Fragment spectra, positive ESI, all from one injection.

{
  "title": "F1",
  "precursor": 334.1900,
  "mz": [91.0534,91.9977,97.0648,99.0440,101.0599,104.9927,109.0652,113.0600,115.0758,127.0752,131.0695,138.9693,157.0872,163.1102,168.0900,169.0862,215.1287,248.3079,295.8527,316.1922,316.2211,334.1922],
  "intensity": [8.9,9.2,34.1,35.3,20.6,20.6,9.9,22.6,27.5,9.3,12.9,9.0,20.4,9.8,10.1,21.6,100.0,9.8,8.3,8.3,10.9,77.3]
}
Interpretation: By mass alone: 115.0758 C6H11O2+, 99.0440 C5H7O2+, 97.0648 C6H9O+. RT = 22.0 min

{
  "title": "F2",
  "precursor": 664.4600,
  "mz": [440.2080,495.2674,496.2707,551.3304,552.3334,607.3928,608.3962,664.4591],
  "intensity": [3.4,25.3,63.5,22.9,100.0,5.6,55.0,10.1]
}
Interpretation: Precursor loses C4H8 to 608.3962. Tentative formulas, best first: C41H62NO6+ (63% of fragment height). RT = 22.0 min

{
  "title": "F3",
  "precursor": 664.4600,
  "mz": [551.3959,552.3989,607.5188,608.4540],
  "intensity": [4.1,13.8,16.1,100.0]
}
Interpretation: Best ion formula, uncertain: C42H64O4P+. The selected precursor is its M+1 isotope peak. RT = 22.0 min

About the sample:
Instrument: LTQ Velos ETD
Method: LC-MS/MS lipidomics, positive mode
Run type: blank
Dataset: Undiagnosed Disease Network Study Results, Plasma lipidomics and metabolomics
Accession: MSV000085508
